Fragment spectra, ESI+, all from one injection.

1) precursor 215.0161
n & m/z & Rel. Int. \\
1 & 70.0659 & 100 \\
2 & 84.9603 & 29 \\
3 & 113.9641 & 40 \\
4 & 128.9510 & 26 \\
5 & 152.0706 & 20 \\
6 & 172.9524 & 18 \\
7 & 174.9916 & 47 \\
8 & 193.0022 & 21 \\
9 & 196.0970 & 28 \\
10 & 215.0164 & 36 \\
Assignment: No confident match or formula. tR 0.4 min.

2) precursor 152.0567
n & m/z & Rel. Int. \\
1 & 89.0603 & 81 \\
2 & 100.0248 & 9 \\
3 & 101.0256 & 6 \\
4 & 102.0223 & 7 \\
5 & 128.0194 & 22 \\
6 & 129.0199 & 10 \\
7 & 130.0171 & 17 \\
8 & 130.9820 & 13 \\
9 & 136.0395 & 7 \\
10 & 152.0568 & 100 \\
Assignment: Best ion formula, uncertain: C5H6N5O+. Much of the strong signal is not assigned to this ion. tR 0.4 min.

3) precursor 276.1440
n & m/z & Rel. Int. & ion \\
1 & 84.0450 & 32 & C4H6NO+ \\
2 & 85.0290 & 29 & C4H5O2+ \\
3 & 86.0970 & 51 & C5H12N+ \\
4 & 132.1021 & 36 & C6H14NO2+ \\
5 & 176.0819 & 89 &  \\
6 & 212.1277 & 35 &  \\
7 & 230.1387 & 76 & C11H20NO4+ loss of CH2O2 \\
8 & 232.0717 & 75 &  \\
9 & 258.1335 & 100 & C12H20NO5+ loss of H2O \\
10 & 276.1443 & 71 & C12H22NO6+ (precursor) \\
Assignment: Best ion formula, uncertain: C12H22NO6+. (p = 0.86). tR 0.4 min.

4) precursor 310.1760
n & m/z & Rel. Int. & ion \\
1 & 70.0658 & 71 & C4H8N+ \\
2 & 98.0606 & 20 & C5H8NO+ \\
3 & 116.0709 & 24 & C5H10NO2+ \\
4 & 126.0552 & 23 & C6H8NO2+ \\
5 & 169.9302 & 21 &  \\
6 & 212.9359 & 35 &  \\
7 & 213.1235 & 100 & C10H17N2O3+ loss of C5H7NO \\
8 & 230.9466 & 22 &  \\
9 & 268.8909 & 24 &  \\
10 & 310.1762 & 54 & C15H24N3O4+ (precursor) \\
Assignment: Likely Pro-Pro-Pro, O=C(O)C1CCCN1C(=O)C1CCCN1C(=O)C1CCCN1 or a close isomer (C15H23N3O4, [M+H]+). Likely class: Polypeptides. (p = 0.75). tR 0.4 min.
Candidates for C15H23N3O4 [M+H]+, with the chance of each: Pro-Pro-Pro, O=C(O)C1CCCN1C(=O)C1CCCN1C(=O)C1CCCN1: 0.75; other: 0.25

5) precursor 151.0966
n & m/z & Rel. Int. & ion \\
1 & 82.0144 & 6 &  \\
2 & 86.9932 & 5 &  \\
3 & 89.0603 & 100 & C4H9O2+ (piece *CCOCCO) \\
4 & 90.0637 & 6 &  \\
5 & 100.0248 & 19 &  \\
6 & 105.0038 & 8 &  \\
7 & 110.0092 & 7 &  \\
8 & 128.0195 & 44 &  \\
9 & 129.0199 & 5 &  \\
10 & 130.0167 & 5 &  \\
Assignment: Likely Triethylene glycol, OCCOCCOCCO (C6H14O4, [M+H]+). Likely class: Organooxygen compounds. (p = 0.79). tR 0.4 min.
Candidates for C6H14O4 [M+H]+, with the chance of each: Triethylene glycol, OCCOCCOCCO: 0.79; other: 0.21

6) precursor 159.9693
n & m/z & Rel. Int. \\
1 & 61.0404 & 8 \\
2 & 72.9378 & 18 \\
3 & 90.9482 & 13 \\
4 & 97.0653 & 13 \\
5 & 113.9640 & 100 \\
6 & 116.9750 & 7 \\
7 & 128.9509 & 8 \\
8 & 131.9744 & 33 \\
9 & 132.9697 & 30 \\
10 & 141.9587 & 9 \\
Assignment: Reads as inorganic or metal-containing ion. (p = 0.80). tR 0.4 min.

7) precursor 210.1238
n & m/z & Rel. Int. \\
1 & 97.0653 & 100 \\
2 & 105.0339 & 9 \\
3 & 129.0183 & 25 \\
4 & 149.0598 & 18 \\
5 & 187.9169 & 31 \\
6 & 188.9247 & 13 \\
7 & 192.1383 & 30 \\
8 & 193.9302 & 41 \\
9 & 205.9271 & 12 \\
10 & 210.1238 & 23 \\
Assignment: Best ion formula, uncertain: C10H16N3O2+. Much of the strong signal is not assigned to this ion. tR 0.4 min.

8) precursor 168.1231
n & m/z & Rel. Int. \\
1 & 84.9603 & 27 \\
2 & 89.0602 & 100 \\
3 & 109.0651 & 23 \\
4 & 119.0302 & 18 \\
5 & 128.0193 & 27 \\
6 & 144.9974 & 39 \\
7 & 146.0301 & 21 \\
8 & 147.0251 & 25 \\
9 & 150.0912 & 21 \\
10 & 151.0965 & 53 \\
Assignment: Tentatively Triethylene glycol, OCCOCCOCCO (C6H14O4, [M+NH4]+). Much of the strong signal is not assigned to this ion. tR 0.4 min.

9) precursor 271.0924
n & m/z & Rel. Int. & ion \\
1 & 70.0659 & 7 & C4H8N+ \\
2 & 90.0556 & 5 & C3H8NO2+ \\
3 & 97.0289 & 7 & C5H5O2+ \\
4 & 132.0770 & 12 &  \\
5 & 139.0502 & 100 & C6H7N2O2+ \\
6 & 140.0343 & 17 & C6H6NO3+ \\
7 & 140.0535 & 5 &  \\
8 & 169.9301 & 6 &  \\
9 & 212.9357 & 5 &  \\
10 & 248.8996 & 5 &  \\
Assignment: Best ion formula, uncertain: C11H15N2O6+. (p = 0.50). tR 0.4 min.
Candidates for C11H14N2O6 [M+H]+, with the chance of each: 1 Beta-ribofuranosylpyridin-4-one 3-carboxamide, NC(=O)c1cn(C2OC(CO)C(O)C2O)ccc1=O: 0.12; other: 0.88

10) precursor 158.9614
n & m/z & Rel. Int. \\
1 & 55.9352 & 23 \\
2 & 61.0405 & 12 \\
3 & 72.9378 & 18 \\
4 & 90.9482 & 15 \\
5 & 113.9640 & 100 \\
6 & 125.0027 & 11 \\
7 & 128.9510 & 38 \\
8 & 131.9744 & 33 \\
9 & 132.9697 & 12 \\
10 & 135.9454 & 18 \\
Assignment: Reads as inorganic or metal-containing ion. (p = 0.80). tR 0.4 min.

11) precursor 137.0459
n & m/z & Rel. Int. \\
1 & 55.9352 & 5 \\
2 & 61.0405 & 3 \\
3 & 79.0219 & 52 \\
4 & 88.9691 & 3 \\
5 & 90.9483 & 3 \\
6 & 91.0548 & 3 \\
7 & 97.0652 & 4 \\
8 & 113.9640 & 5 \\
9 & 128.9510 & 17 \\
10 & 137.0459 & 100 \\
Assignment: Likely formula C5H4N4O ([M+H]+, ion C5H5N4O+). tR 0.5 min.

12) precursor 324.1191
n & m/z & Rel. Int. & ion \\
1 & 150.0662 & 5 & C7H8N3O+ \\
2 & 184.0730 & 3 &  \\
3 & 192.0768 & 100 & C9H10N3O2+ \\
4 & 193.0804 & 12 &  \\
Assignment: Likely formula C14H17N3O6 ([M+H]+, ion C14H18N3O6+). This scan alone may not settle the call. (p = 0.84). tR 0.5 min.
Candidates for C14H17N3O6 [M+H]+, with the chance of each: C#CCCC(=O)Nc1ccn(C2OC(CO)C(O)C2O)c(=O)n1 (in silico): 0.15; other: 0.85

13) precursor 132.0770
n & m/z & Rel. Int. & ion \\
1 & 72.9378 & 29 &  \\
2 & 74.0244 & 21 & C2H4NO2+ loss of C2H6N2 \\
3 & 86.0970 & 42 &  \\
4 & 88.0399 & 19 & C3H6NO2+ loss of CH4N2 \\
5 & 90.0555 & 100 & C3H8NO2+ loss of CH2N2 \\
6 & 90.9482 & 11 &  \\
7 & 106.9923 & 6 &  \\
8 & 113.9640 & 22 &  \\
9 & 122.0196 & 6 &  \\
10 & 132.0769 & 65 & C4H10N3O2+ (precursor) \\
Assignment: Tentatively Creatine, CN(CC(=O)O)C(=N)N (C4H9N3O2, [M+H]+). (p = 0.66). tR 0.5 min.
Candidates for C4H9N3O2 [M+H]+, with the chance of each: Creatine, CN(CC(=O)O)C(=N)N: 0.66; 2-carbamimidamidopropanoic acid, CC(NC(=N)N)C(=O)O: 0.05; other: 0.29

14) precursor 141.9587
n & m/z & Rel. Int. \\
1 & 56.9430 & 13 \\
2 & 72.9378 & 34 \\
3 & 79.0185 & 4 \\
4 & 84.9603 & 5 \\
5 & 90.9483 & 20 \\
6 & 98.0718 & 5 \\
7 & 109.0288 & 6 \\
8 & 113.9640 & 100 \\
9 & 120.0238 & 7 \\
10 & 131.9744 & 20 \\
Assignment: Reads as inorganic or metal-containing ion. (p = 0.80). tR 0.5 min.

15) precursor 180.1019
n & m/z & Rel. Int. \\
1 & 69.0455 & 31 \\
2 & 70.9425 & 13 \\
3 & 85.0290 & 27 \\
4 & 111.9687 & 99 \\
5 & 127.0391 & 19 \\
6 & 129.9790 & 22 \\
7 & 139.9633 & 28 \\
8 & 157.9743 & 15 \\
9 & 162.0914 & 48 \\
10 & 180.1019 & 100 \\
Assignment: Neutral losses: H2O to 162.0914. Small ions: 162.0914 C10H12NO+, 85.0290 C4H5O2+. tR 0.5 min.

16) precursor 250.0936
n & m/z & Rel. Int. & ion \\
1 & 56.9656 & 7 &  \\
2 & 97.0653 & 8 & C6H9O+ \\
3 & 136.0619 & 100 & C5H6N5+ \\
4 & 137.0459 & 24 & C5H5N4O+ \\
5 & 137.0649 & 7 &  \\
6 & 178.0542 & 11 &  \\
7 & 206.1176 & 7 &  \\
8 & 222.0436 & 35 &  \\
9 & 240.0540 & 9 &  \\
10 & 250.0941 & 21 & C10H12N5O3+ (precursor) \\
Assignment: Composition C10H12N5O3+; not identified further. This scan alone may not settle the call. (p = 0.98). tR 0.5 min.
Candidates, with the chance of each: Adenosine, Nc1ncnc2c1ncn2C1OC(CO)C(O)C1O as [M+H-H2O]+: 0.30; Nc1ncnc2c1ncn2C1OC(CO)=CC1O as [M+H]+: 0.06; 5-(6-aminopurin-9-yl)-3-hydroxyoxolane-2-carbaldehyde, Nc1ncnc2c1ncn2C1CC(O)C(C=O)O1 as [M+H]+: 0.04; other: 0.60

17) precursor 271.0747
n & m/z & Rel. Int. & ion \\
1 & 70.0659 & 13 & C4H8N+ \\
2 & 86.0970 & 8 & C5H12N+ \\
3 & 140.0165 & 100 & C6H6NOS+ \\
4 & 141.0199 & 7 &  \\
5 & 182.0270 & 49 & C8H8NO2S+ loss of C3H7NO2 \\
6 & 208.0425 & 25 & C10H10NO2S+ loss of CH5NO2 \\
7 & 212.9359 & 8 &  \\
8 & 225.0695 & 6 & C10H13N2O2S+ loss of CH2O2 \\
9 & 248.9022 & 6 &  \\
10 & 271.0750 & 7 & C11H15N2O4S+ (precursor) \\
Assignment: Tentatively 3-(Cystein-S-yl)paracetamol, CC(=O)Nc1ccc(O)c(SCC(N)C(=O)O)c1 (C11H14N2O4S, [M+H]+). Likely class: Carboxylic acids and derivatives. (p = 0.66). tR 0.5 min.
Candidates for C11H14N2O4S [M+H]+, with the chance of each: 3-(Cystein-S-yl)paracetamol, CC(=O)Nc1ccc(O)c(SCC(N)C(=O)O)c1: 0.66; CC(=O)Nc1ccc(O)cc1SCC(N)C(=O)O: 0.03; other: 0.31

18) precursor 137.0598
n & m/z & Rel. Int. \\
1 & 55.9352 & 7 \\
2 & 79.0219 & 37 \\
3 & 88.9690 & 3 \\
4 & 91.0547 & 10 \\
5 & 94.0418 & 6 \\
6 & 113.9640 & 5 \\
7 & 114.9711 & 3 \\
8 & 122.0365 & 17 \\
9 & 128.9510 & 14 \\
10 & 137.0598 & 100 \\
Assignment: Composition C8H9O2+; not identified further. tR 0.5 min.

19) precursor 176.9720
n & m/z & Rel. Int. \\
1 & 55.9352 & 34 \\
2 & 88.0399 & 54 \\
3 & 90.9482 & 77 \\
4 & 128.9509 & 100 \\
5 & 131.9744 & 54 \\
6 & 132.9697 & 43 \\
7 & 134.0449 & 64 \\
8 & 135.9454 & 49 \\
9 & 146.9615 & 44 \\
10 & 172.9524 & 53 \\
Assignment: Reads as inorganic or metal-containing ion. (p = 0.80). tR 0.5 min.

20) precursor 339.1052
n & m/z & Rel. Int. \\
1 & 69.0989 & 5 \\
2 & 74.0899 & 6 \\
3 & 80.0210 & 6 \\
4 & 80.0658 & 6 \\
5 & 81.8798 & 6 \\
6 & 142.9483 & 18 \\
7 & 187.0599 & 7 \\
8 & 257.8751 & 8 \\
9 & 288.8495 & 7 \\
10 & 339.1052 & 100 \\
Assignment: Composition C14H20NaO8+; not identified further. This ion alone may not settle the call. tR 0.6 min.

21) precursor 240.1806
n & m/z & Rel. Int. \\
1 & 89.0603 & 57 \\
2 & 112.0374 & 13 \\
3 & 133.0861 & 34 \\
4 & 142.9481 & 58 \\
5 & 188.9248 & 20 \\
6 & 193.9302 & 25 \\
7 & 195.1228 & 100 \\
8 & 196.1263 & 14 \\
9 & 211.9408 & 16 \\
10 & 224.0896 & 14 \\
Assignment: Composition C10H26NO5+; not identified further. This scan alone may not settle the call. Much of the strong signal is not assigned to this ion. tR 0.6 min.

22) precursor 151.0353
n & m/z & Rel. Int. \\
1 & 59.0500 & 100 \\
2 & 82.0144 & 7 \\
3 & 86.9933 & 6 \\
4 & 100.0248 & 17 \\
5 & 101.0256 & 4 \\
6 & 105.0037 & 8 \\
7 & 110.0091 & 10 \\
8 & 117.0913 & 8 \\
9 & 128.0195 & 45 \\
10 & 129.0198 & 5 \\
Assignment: Probably not a sample metabolite as such: magnesium adduct ion, MgC5H7N2O2+. This scan alone may not settle the call. (p = 0.77). tR 0.6 min.

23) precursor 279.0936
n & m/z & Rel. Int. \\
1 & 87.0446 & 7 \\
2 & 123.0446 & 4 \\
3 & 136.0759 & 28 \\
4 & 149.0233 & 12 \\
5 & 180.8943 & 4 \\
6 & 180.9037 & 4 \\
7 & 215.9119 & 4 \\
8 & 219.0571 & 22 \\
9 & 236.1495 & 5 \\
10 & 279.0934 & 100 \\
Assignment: Composition C18H16OP+; not identified further. This scan alone may not settle the call. tR 0.6 min.

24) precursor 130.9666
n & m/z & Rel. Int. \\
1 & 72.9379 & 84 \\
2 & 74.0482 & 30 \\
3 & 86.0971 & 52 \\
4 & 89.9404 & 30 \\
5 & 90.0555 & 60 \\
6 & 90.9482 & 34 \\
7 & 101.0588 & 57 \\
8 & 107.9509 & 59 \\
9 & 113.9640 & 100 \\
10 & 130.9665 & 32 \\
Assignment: Probably not a sample metabolite as such: iron adduct ion, FeC2H5NO2+. (p = 0.97). tR 0.6 min.

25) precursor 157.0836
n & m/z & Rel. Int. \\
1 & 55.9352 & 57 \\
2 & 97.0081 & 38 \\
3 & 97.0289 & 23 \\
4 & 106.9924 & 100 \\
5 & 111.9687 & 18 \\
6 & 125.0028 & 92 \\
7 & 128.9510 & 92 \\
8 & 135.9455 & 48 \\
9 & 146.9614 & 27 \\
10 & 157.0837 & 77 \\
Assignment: Best ion formula, uncertain: C6H14NaO3+. This ion alone may not settle the call. Much of the strong signal is not assigned to this ion. tR 0.6 min.

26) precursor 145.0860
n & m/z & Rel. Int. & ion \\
1 & 81.0705 & 44 & C6H9+ loss of CH2O2 + H2O \\
2 & 84.9603 & 40 &  \\
3 & 85.0290 & 45 & C4H5O2+ loss of C3H8O \\
4 & 102.9708 & 10 &  \\
5 & 109.0652 & 8 & C7H9O+ loss of 2 H2O \\
6 & 116.9974 & 10 &  \\
7 & 121.9665 & 18 &  \\
8 & 122.0195 & 14 &  \\
9 & 127.0756 & 100 & C7H11O2+ loss of H2O \\
10 & 135.0079 & 9 &  \\
Assignment: Likely formula C7H12O3 ([M+H]+, ion C7H13O3+). This scan alone may not settle the call. (p = 0.91). tR 0.6 min.

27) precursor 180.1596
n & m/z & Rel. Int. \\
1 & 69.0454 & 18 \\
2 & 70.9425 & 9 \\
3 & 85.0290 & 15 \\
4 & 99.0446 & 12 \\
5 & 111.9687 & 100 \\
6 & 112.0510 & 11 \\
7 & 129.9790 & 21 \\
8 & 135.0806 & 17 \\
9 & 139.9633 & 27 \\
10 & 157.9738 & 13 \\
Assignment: Reads as inorganic or metal-containing ion. This scan alone may not settle the call. (p = 0.78). tR 0.6 min.

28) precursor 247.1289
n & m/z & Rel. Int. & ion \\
1 & 86.0970 & 88 & C5H12N+ \\
2 & 88.0400 & 51 & C3H6NO2+ \\
3 & 124.0873 & 34 &  \\
4 & 132.1021 & 100 & C6H14NO2+ \\
5 & 141.1023 & 42 & C7H13N2O+ \\
6 & 166.0863 & 42 & C9H12NO2+ loss of CH7NO3 \\
7 & 201.1234 & 75 & C9H17N2O3+ loss of CH2O2 \\
8 & 212.0919 & 29 & C10H14NO4+ loss of H2O + NH3 \\
9 & 224.9273 & 29 &  \\
10 & 247.1293 & 33 & C10H19N2O5+ (precursor) \\
Assignment: Tentatively aspartylleucine, CC(C)CC(NC(=O)C(N)CC(=O)O)C(=O)O or a related isomer (C10H18N2O5, [M+H]+). Likely class: Carboxylic acids and derivatives. (p = 0.64). tR 0.7 min.
Candidates for C10H18N2O5 [M+H]+, with the chance of each: aspartylleucine, CC(C)CC(NC(=O)C(N)CC(=O)O)C(=O)O: 0.64; Asp-Ile, CCC(C)C(NC(=O)C(N)CC(=O)O)C(=O)O: 0.08; other: 0.28

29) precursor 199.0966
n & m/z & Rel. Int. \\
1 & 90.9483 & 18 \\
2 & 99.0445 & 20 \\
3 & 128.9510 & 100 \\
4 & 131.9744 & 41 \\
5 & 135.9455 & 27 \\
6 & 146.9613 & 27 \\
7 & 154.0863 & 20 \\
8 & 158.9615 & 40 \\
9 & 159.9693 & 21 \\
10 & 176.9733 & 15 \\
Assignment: Composition C10H15O4+; not identified further. This scan alone may not settle the call. Much of the strong signal is not assigned to this ion. tR 0.7 min.

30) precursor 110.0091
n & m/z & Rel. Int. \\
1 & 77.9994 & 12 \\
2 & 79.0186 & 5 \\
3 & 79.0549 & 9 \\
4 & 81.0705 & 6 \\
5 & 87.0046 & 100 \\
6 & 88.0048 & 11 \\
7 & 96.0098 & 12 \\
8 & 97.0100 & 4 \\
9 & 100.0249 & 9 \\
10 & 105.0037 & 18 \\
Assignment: Probably not a sample metabolite as such: magnesium adduct ion, MgC3H4NO2+. (p = 0.94). tR 0.7 min.

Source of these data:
Source given for the study: Homo sapiens
MS platform: Q Exactive
Study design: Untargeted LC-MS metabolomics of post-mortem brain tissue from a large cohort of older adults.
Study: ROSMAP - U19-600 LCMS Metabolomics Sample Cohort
